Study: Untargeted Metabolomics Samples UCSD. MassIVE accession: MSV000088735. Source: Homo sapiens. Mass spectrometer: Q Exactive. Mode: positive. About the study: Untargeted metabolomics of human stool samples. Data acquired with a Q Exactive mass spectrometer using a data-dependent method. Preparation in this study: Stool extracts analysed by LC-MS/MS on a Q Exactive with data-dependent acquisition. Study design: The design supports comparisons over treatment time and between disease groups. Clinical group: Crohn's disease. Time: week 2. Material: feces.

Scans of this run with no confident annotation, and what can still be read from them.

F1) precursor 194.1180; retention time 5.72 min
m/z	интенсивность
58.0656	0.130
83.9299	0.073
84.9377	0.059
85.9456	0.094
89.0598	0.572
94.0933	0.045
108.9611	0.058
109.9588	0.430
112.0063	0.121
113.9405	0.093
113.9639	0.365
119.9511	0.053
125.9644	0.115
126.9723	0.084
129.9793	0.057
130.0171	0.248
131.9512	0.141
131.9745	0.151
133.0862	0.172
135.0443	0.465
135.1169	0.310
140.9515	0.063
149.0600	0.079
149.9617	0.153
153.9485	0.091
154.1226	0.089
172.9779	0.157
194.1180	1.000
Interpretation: Best ion formula, uncertain: C11H16NO2+.

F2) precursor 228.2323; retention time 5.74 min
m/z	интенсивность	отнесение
55.0546	0.008
57.0704	0.056	C4H9+ (C10H21NO lost)
60.0448	0.235	C2H6NO+ (C12H24 lost)
67.0546	0.012	C5H7+ (C9H23NO lost)
69.0702	0.013	C5H9+ (C9H21NO lost)
71.0858	0.029	C5H11+ (C9H19NO lost)
81.0699	0.020	C6H9+ (C8H21NO lost)
83.0856	0.019	C6H11+ (C8H19NO lost)
90.9767	0.017
91.8912	0.010
95.0855	0.039	C7H11+ (C7H19NO lost)
97.1012	0.014	C7H13+ (C7H17NO lost)
109.1013	0.024	C8H13+ (C6H17NO lost)
116.9519	0.051
117.9596	0.024
118.9675	0.017
119.9753	0.047
123.1170	0.011	C9H15+ (C5H15NO lost)
141.9836	0.011
142.9914	0.020
145.9547	0.035
147.1171	0.009
151.1483	0.009
163.9401	0.016
163.9650	0.084
175.1484	0.020
186.9563	0.009
228.2322	1.000	precursor
Interpretation: Ion C14H30NO+, likely [M+H]+ of C14H29NO; structure open.
Structure candidates for C14H29NO [M+H]+, most likely first: N-dodecylacetamide, CCCCCCCCCCCCNC(C)=O: 48% | not listed: 52%

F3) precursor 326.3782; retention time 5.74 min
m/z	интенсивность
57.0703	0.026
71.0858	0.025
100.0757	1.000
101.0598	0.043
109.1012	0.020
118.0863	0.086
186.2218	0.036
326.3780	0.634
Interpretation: Best ion formula, uncertain: C22H48N+. A better scan would help confirm this. Much of the strong signal is not assigned to this ion.

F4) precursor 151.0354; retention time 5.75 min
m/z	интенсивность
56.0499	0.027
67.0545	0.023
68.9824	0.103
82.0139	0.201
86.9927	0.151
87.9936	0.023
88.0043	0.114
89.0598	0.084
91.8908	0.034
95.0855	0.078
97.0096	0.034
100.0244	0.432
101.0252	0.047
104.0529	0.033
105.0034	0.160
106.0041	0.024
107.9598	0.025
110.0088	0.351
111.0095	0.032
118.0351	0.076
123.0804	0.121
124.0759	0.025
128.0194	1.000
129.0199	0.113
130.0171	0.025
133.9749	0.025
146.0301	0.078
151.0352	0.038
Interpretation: Probably not a sample metabolite as such: magnesium adduct ion, MgC5H7N2O2+.

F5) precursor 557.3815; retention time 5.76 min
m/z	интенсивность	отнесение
57.0703	0.033
69.0703	0.035
71.0858	0.036
81.0700	0.084	C6H9+
89.0596	0.028
90.9767	0.030
93.0699	0.067	C7H9+
95.0856	0.059	C7H11+
97.1014	0.023
107.0856	0.125	C8H11+
109.1012	0.038
119.0855	0.022
121.1015	0.042	C9H13+
135.1170	0.202	C10H15+
136.1205	0.023
137.1326	0.024
147.0445	0.027
153.1275	0.160	C10H17O+
159.0439	0.029
202.0264	0.143	C11H6O4+•
203.0343	1.000	C11H7O4+
204.0372	0.108
215.0344	0.066
220.0362	0.024
356.1616	0.032
417.2095	0.026
421.2691	0.039
557.3823	0.135	precursor
Interpretation: Best ion formula, uncertain: C30H49N6O4+. This spectrum alone may not be enough to confirm it.
Structure candidates for C30H48N6O4 [M+H]+, most likely first: O=C(NCCCNCCCNCCCCNCCCNCCCNC(=O)c1ccccc1O)c1ccccc1O (in silico): 10% | O=C(NCCCNCCCNCCCCNCCCNCCCNC(=O)c1ccc(O)cc1)c1ccc(O)cc1 (in silico): 3% | not listed: 87%

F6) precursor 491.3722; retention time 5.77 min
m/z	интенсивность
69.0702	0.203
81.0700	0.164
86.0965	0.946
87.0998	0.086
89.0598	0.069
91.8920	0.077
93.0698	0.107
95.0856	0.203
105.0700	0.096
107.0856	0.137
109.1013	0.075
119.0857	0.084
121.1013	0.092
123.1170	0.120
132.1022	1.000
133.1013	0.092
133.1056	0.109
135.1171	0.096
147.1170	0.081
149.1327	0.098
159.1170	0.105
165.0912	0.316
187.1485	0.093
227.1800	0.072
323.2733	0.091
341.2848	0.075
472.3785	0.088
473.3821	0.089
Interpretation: Small ions: 165.0912 C10H13O2+, 159.1170 C12H15+, 149.1327 C11H17+, 147.1170 C11H15+, 135.1171 C10H15+, 133.1013 C10H13+, 132.1022 C6H14NO2+, 123.1170 C9H15+, 121.1013 C9H13+, 119.0857 C9H11+, 109.1013 C8H13+, 107.0856 C8H11+, 105.0700 C8H9+, 95.0856 C7H11+, 93.0698 C7H9+, 89.0598 C4H9O2+, 86.0965 C5H12N+, 81.0700 C6H9+, 69.0702 C5H9+. Often a marker: 86.0965 (leucine or isoleucine immonium); isomers are possible. No confident formula. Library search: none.

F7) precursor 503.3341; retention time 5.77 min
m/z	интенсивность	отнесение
55.9256	0.043
57.9197	0.038
79.0543	0.069	C6H7+
81.0699	0.093	C6H9+
91.0542	0.051	C7H7+
95.0855	0.086	C7H11+
107.0856	0.085	C8H11+
109.1013	0.078	C8H13+
119.0862	0.046	C9H11+
121.1016	0.049	C9H13+
139.0369	0.056	C5H8NaO3+
161.1329	0.079	C12H17+
261.1477	0.055
263.1619	0.089	C14H24NaO3+
279.1560	0.048	C14H24NaO4+
346.4119	0.055
434.2632	0.062	C23H39NaO6+•
454.9598	0.063
467.7120	0.056
485.3239	0.131	C28H46NaO5+ (H2O lost)
503.3340	1.000	precursor
Interpretation: Best ion formula, uncertain: C28H48NaO6+.

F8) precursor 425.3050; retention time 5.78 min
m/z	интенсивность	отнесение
69.0702	0.096	C5H9+
81.0699	0.175	C6H9+
89.0597	0.074
93.0700	0.098	C7H9+
95.0855	0.207	C7H11+
105.0700	0.072	C8H9+
107.0856	0.119	C8H11+
109.1013	0.293	C8H13+
119.0858	0.150	C9H11+
121.1013	0.109	C9H13+
123.1171	0.130	C9H15+
133.1015	0.125	C10H13+
135.1170	0.222	C10H15+
137.1329	0.076	C10H17+
147.1171	0.199	C11H15+
149.1327	0.094	C11H17+
151.0755	1.000	C9H11O2+
152.0788	0.114
161.1324	0.080	C12H17+
165.0912	0.358	C10H13O2+
189.1641	0.695	C14H21+
190.1675	0.144
191.1069	0.543	C12H15O2+
191.1796	0.203	C14H23+
217.1225	0.214	C14H17O2+
221.1169	0.314	C13H17O3+
324.3263	0.185
358.2329	0.946
Interpretation: Best ion formula, uncertain: C28H41O3+.
